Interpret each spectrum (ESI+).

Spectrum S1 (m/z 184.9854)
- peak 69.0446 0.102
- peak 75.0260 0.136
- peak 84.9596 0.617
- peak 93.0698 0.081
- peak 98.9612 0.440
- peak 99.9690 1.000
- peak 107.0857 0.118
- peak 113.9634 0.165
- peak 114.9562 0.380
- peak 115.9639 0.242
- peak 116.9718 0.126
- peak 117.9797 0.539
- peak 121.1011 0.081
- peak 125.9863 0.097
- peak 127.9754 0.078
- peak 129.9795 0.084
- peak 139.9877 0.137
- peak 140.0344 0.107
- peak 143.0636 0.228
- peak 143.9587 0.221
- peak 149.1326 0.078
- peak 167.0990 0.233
Reads as inorganic or metal-containing ion. (p = 0.80). Eluted at 89 s.

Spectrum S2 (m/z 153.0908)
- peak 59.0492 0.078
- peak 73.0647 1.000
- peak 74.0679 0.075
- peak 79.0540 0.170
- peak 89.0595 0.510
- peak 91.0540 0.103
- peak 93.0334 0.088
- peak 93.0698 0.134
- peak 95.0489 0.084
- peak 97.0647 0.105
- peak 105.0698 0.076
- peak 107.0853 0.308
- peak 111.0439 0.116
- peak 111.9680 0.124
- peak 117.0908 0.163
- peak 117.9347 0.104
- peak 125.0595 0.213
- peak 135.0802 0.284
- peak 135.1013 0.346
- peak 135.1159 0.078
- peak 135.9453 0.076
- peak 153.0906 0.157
C9H13O2+; most likely C9H12O2 as [M+H]+. No structure assigned. (p = 0.75). Eluted at 90 s.
Peak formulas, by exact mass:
m/z 59.0492 C3H7O+ loss of C6H6O
m/z 73.0647 C4H9O+ loss of C5H4O
m/z 79.0540 C6H7+ loss of C3H6O2
m/z 91.0540 C7H7+ loss of C2H6O2
m/z 93.0334 C6H5O+ loss of C3H8O
m/z 93.0698 C7H9+ loss of C2H4O2
m/z 95.0489 C6H7O+ loss of C3H6O
m/z 97.0647 C6H9O+ loss of C3H4O
m/z 105.0698 C8H9+ loss of CH4O2
m/z 107.0853 C8H11+ loss of CH2O2
m/z 111.0439 C6H7O2+ loss of C3H6
m/z 125.0595 C7H9O2+ loss of C2H4
m/z 135.0802 C9H11O+ loss of H2O
m/z 153.0906 C9H13O2+ (precursor)

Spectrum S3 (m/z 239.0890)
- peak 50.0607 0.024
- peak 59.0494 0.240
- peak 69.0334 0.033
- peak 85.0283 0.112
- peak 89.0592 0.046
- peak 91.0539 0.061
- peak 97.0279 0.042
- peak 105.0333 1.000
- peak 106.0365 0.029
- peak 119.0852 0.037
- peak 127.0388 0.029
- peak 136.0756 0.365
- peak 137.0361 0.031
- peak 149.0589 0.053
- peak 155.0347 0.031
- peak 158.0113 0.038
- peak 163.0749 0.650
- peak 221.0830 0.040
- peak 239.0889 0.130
Best ion formula, uncertain: C10H16NaO5+. (p = 0.53). Eluted at 91 s.
Peak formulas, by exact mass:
m/z 59.0494 C3H7O+
m/z 85.0283 C4H5O2+
m/z 89.0592 C4H9O2+
m/z 91.0539 C7H7+
m/z 97.0279 C5H5O2+
m/z 105.0333 C7H5O+
m/z 149.0589 C9H9O2+ loss of CH7NaO3
m/z 163.0749 C10H11O2+ loss of H5NaO3
m/z 239.0889 C10H16NaO5+ (precursor)

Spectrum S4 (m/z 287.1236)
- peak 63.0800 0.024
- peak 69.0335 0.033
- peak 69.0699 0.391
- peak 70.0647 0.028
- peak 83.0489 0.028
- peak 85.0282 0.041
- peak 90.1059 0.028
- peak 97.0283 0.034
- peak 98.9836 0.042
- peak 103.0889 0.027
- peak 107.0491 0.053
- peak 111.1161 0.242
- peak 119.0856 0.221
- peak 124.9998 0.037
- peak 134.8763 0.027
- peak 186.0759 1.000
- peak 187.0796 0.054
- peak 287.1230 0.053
C12H19N2O6+; most likely C12H18N2O6 as [M+H]+. No structure assigned. Class: Carboxylic acids and derivatives. (p = 0.73). Eluted at 91 s.
Ranked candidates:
O=C(O)C1CCN1CCC(C(=O)O)N1CCC1C(=O)O as [M+H]+ (in silico): 0.10
Deoxymugineic acid (DMA), O=C(O)C(O)CCNC(CCN1CCC1C(=O)O)C(=O)O as [M+H-H2O]+: 0.10
something else: 0.80
Peak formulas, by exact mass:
m/z 69.0699 C5H9+
m/z 85.0282 C4H5O2+
m/z 107.0491 C7H7O+
m/z 111.1161 C8H15+
m/z 119.0856 C9H11+
m/z 186.0759 C8H12NO4+
m/z 287.1230 C12H19N2O6+ (precursor)

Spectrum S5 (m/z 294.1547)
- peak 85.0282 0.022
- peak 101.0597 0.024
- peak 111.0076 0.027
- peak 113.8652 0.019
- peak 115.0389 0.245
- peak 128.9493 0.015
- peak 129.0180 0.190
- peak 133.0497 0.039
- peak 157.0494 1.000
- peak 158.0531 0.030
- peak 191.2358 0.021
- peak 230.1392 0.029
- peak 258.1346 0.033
Likely Triethyl citrate, CCOC(=O)CC(O)(CC(=O)OCC)C(=O)OCC (C12H20O7, [M+NH4]+). Class: Carboxylic acids and derivatives. (p = 0.87). Eluted at 92 s.
Ranked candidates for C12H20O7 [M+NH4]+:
Triethyl citrate, CCOC(=O)CC(O)(CC(=O)OCC)C(=O)OCC: 0.87
something else: 0.13
Peak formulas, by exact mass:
m/z 115.0389 C5H7O3+
m/z 129.0180 C5H5O4+
m/z 157.0494 C7H9O4+

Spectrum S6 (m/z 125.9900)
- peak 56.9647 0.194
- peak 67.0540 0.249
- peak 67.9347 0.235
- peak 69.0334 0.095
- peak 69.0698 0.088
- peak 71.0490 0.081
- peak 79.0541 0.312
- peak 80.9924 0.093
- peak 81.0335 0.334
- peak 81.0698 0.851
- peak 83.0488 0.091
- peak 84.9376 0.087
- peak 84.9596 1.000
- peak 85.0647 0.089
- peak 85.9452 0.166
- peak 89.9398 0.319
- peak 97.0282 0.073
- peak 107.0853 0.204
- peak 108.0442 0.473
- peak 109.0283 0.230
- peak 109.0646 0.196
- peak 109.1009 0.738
No confident match or formula. Eluted at 92 s.

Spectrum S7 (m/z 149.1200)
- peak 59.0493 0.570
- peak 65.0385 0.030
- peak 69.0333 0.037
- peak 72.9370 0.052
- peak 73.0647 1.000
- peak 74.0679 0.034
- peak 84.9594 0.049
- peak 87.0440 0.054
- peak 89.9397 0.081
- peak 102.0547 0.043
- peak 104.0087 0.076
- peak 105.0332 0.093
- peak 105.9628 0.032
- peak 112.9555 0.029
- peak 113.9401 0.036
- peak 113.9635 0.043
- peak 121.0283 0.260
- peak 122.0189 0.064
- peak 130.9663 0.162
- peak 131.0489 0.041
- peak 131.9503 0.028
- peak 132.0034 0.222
Unassigned. Eluted at 92 s.

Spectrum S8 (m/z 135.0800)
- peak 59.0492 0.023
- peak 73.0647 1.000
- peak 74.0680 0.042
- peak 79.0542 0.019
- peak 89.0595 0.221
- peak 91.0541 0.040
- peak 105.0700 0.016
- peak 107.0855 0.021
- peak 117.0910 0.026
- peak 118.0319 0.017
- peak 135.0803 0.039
Composition C9H11O+; not identified further. Eluted at 92 s.

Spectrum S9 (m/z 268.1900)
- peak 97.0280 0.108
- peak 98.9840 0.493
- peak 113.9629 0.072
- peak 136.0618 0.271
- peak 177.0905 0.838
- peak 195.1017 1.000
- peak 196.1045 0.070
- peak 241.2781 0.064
Composition C15H26NO3+; not identified further. Much of the strong signal is not assigned to this ion. Eluted at 93 s.

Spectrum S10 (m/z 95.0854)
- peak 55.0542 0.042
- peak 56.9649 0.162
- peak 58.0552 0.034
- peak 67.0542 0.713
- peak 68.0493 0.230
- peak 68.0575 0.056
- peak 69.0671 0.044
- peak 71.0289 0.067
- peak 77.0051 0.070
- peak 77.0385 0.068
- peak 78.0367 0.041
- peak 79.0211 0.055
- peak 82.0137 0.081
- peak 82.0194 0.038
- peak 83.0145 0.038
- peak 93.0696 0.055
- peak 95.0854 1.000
C7H11+; most likely C7H12O as [M+H-H2O]+. No structure assigned. This scan alone may not settle the call. (p = 0.78). Eluted at 94 s.
Ranked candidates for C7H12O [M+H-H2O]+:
2E,4Z-Heptadien-1-ol, CCC=CC=CCO: 0.17
something else: 0.83
Peak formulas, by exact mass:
m/z 55.0542 C4H7+ loss of C3H4
m/z 67.0542 C5H7+ loss of C2H4
m/z 95.0854 C7H11+ (precursor)

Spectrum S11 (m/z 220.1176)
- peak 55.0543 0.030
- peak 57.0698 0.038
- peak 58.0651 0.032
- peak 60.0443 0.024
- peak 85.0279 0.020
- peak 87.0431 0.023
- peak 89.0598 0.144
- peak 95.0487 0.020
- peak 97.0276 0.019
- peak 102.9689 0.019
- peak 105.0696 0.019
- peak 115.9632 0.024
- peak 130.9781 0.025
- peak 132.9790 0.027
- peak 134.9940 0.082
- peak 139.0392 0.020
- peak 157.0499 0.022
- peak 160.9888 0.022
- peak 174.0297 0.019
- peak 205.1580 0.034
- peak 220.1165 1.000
Losses from the precursor: C6H10O5 to 58.0651. Small ions: 89.0598 C4H9O2+, 87.0431 C4H7O2+, 60.0443 C2H6NO+, 58.0651 C3H8N+, 57.0698 C4H9+, 55.0543 C4H7+. Often a marker: 89.0598 (polyethylene glycol unit); isomers are possible. Eluted at 94 s.

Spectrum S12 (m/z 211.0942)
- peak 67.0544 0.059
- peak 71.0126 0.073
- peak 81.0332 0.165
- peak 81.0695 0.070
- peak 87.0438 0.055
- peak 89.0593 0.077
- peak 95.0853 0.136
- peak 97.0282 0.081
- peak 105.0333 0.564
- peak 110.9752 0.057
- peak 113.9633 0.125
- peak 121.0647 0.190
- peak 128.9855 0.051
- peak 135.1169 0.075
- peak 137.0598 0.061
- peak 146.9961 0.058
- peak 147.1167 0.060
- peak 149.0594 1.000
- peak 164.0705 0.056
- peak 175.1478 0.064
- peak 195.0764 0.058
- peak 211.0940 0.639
Best ion formula, uncertain: C9H16NaO4+. This ion alone may not settle the call. Eluted at 94 s.

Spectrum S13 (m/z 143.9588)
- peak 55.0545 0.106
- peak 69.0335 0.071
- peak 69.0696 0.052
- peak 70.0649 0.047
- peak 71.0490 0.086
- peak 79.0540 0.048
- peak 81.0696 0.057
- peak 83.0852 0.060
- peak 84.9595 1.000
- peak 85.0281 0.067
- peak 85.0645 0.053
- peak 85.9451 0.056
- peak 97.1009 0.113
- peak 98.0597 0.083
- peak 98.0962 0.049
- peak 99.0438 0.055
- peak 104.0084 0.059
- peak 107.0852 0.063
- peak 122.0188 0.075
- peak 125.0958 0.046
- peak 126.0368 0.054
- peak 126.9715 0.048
No confident match or formula. Eluted at 96 s.

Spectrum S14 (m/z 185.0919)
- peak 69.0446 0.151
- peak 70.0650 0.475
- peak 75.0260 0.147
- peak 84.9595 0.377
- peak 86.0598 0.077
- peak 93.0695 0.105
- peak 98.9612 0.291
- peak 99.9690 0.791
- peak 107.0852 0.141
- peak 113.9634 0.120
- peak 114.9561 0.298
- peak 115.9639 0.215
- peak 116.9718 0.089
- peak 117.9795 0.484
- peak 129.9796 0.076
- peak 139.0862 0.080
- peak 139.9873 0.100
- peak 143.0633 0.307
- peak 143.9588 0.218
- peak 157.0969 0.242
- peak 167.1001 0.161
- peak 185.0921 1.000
Best ion formula, uncertain: C8H13N2O3+. This ion alone may not settle the call. Much of the strong signal is not assigned to this ion. Eluted at 96 s.

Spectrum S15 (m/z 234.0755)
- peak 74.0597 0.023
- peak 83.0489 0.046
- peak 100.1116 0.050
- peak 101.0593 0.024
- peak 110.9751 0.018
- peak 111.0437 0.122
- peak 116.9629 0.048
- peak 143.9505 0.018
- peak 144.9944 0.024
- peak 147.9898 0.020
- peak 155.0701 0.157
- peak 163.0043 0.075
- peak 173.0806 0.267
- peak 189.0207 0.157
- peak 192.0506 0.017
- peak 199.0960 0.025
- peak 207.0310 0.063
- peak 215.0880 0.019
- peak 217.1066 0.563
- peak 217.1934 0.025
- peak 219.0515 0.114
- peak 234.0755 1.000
C12H12NO4+; most likely C12H11NO4 as [M+H]+. No structure assigned. Eluted at 96 s.

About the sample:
Listed for the study as a whole: Bacteria, Fungi
MS platform: Q Exactive Plus
Material: wood shavings extract
Extract: 50% methanol soak
Method: reverse phase LC-MS/MS, Q Exactive Plus
Title: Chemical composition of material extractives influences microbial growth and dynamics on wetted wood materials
Keywords: metabolomics, built environment, wood
